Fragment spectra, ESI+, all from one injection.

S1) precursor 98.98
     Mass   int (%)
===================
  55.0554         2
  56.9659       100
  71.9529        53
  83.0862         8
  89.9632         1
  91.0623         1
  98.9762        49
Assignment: Reads as inorganic or metal-containing ion. (p = 0.80). tR 600 s.

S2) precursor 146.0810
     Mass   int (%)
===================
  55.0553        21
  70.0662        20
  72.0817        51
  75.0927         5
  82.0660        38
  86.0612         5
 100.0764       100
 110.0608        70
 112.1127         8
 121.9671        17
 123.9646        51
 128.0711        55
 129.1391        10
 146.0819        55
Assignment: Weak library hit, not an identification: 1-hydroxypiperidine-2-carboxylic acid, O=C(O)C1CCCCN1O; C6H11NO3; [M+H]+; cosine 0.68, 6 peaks. No formula scored well. By mass alone: 128.0711 C6H10NO2+, 100.0764 C5H10NO+, 82.0660 C5H8N+, 72.0817 C4H10N+, 70.0662 C4H8N+. tR 602 s.

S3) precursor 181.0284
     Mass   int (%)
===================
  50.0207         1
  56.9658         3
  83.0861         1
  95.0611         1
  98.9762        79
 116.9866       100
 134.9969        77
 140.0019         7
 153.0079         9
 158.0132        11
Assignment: Likely calcium adduct ion: CaC6H9N2O2+. (p = 0.89). tR 605 s.

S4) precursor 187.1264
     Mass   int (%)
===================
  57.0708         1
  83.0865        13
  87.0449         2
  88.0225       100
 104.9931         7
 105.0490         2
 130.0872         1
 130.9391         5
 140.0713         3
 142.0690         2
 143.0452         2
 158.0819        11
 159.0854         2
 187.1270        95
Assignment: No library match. No formula scored well. By mass alone: 83.0865 C6H11+. tR 608 s.

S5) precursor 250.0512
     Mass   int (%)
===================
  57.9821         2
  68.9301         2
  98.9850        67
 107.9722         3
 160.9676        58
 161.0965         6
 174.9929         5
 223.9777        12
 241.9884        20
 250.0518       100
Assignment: Reads as inorganic or metal-containing ion. (p = 0.80). tR 608 s.

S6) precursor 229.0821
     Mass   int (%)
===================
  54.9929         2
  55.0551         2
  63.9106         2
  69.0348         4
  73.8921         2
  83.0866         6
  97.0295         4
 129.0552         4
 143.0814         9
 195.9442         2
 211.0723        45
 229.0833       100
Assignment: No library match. No formula scored well. By mass alone: 143.0814 C6H11N2O2+, 129.0552 C6H9O3+, 97.0295 C5H5O2+, 55.0551 C4H7+. tR 608 s.

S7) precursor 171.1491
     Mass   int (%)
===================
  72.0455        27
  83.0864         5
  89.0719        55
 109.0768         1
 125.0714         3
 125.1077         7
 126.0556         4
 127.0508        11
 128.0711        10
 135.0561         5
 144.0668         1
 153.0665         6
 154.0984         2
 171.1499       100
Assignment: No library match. No formula scored well. By mass alone: 125.1077 C7H13N2+, 89.0719 C3H9N2O+, 83.0864 C6H11+. tR 613 s.

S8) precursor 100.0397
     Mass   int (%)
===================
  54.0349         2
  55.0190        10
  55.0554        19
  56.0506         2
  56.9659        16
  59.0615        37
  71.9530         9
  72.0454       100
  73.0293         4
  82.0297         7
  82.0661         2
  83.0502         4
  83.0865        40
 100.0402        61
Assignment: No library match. No formula scored well. By mass alone: 82.0297 C4H4NO+, 72.0454 C3H6NO+. tR 613 s.

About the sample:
Species: Microbacterium_sp
Mass spectrometer: Q Exactive
Preparation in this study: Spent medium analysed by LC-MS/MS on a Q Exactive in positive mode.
Method: Q Exactive, positive mode, LC-MS/MS
Strain: URHA0036
Treatment: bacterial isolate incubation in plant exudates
Material: spent medium
Project: Avena isolates exudates uptake
Accession: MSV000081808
